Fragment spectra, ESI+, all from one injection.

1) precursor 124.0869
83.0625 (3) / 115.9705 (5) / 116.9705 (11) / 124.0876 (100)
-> Ion formula C6H10N3+; adduct and structure open. A better scan would help confirm this. Observed at 11.8 min.

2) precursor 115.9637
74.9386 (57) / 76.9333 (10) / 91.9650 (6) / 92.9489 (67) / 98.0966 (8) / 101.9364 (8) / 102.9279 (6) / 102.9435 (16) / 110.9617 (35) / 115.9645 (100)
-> Likely inorganic or metal-containing ion. Observed at 12.0 min.

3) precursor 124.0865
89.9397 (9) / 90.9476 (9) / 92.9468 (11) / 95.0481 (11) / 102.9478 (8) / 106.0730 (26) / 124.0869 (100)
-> Best ion formula, uncertain: C6H10N3+. A better scan would help confirm this. Observed at 12.2 min.

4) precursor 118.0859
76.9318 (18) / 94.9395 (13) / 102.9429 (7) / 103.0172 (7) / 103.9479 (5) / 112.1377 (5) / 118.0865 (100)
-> Best ion formula, uncertain: C5H12NO2+. A better scan would help confirm this. Observed at 12.3 min.

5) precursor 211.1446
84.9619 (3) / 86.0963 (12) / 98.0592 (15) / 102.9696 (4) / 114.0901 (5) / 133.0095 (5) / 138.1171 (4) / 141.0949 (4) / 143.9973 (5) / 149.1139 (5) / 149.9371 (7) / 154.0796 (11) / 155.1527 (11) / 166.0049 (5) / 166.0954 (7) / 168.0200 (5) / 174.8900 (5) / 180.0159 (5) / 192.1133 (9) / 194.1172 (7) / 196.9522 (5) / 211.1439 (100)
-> Likely formula C11H18N2O2 ([M+H]+, ion C11H19N2O2+). Observed at 12.5 min.

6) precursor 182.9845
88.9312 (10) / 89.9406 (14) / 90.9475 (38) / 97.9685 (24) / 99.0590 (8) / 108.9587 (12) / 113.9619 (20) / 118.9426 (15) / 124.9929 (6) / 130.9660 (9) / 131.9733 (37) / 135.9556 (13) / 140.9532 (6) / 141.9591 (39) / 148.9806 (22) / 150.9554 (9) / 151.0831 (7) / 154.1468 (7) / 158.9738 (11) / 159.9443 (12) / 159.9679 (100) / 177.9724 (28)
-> Likely inorganic or metal-containing ion. Observed at 12.6 min.

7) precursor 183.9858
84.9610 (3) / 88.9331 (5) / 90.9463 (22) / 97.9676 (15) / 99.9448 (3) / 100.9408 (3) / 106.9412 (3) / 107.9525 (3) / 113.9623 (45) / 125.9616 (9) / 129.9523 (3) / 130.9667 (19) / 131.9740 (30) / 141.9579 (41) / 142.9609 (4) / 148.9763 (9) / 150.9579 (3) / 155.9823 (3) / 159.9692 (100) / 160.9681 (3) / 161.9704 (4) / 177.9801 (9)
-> Likely inorganic or metal-containing ion. Observed at 12.6 min.

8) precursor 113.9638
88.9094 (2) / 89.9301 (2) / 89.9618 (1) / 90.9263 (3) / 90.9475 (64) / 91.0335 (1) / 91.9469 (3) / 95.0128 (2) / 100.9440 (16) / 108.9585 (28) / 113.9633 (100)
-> Reads as iron adduct ion (FeC2H4NO+). Observed at 12.7 min.

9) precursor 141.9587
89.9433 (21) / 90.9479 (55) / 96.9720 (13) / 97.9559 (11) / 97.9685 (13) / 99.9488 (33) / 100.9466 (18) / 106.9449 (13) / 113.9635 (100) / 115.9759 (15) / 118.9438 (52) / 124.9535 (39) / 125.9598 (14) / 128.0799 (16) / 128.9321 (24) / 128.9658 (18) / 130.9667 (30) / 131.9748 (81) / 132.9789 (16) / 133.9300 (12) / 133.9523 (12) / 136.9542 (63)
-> Likely inorganic or metal-containing ion. A better scan would help confirm this. Observed at 12.7 min.

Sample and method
Source given for the study: Escherichia coli
Acquired on: maXis 4G
Study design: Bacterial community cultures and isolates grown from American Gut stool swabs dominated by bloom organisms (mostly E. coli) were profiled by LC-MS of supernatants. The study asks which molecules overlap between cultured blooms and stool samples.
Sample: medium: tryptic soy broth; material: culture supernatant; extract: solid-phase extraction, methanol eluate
Dataset: AMG Bloom Attack
Tags: bacteria, cultures, bloom
